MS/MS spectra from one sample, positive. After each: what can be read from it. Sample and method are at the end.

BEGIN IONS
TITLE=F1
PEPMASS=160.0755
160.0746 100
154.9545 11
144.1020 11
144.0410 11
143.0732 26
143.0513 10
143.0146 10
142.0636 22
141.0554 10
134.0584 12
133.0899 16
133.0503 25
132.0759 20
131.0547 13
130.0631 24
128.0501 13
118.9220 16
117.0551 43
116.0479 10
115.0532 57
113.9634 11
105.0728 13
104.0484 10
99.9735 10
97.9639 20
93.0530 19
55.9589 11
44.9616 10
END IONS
Ion C10H10NO+, likely [M+H]+ of C10H9NO; structure open. Retention 0.4 min.

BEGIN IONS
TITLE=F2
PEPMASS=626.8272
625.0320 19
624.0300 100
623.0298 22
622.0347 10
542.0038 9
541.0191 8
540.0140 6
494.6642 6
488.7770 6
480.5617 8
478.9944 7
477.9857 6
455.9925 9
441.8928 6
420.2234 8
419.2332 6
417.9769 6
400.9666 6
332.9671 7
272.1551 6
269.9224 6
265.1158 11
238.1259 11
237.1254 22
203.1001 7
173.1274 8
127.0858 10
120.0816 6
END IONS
Small ions: 120.0816 C8H10N+. Retention 3.9 min.

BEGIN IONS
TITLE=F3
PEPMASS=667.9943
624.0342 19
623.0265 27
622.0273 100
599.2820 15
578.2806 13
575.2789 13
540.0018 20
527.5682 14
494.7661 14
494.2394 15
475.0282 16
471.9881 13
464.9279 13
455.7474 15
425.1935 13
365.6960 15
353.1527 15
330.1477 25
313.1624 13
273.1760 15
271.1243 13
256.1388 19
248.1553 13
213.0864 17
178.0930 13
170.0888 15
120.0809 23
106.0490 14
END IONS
Small ions: 120.0809 C8H10N+, 106.0490 C3H8NO3+. Retention 4.6 min.

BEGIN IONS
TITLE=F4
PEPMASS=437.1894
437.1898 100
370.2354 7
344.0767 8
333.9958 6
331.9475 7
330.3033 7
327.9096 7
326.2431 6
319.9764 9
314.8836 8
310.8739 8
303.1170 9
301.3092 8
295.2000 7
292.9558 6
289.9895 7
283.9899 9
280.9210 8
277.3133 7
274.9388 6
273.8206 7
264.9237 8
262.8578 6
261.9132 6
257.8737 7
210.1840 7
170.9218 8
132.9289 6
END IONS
Best ion formula, uncertain: C24H30NaO6+. A better scan would help confirm this. Retention 7.7 min.

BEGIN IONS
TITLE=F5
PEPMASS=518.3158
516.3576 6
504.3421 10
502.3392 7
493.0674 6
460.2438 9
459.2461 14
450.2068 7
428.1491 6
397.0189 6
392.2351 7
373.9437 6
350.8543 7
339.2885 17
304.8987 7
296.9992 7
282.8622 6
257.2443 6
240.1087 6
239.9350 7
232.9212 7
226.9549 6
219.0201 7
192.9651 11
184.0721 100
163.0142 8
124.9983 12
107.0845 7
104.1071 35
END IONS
Best ion formula, uncertain: C24H50NNaO7P+. A better scan would help confirm this. Retention 9.0 min.
Peaks: 104.1071 C5H14NO+ | 107.0845 C8H11+ | 459.2461 C21H41NaO7P+ (loss of C3H9N) | 460.2438 C20H40NNaO7P+ (loss of C4H10)

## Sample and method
Source: Homo sapiens
MS platform: maXis
Sample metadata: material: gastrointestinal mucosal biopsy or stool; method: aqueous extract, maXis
Project: Human dataset
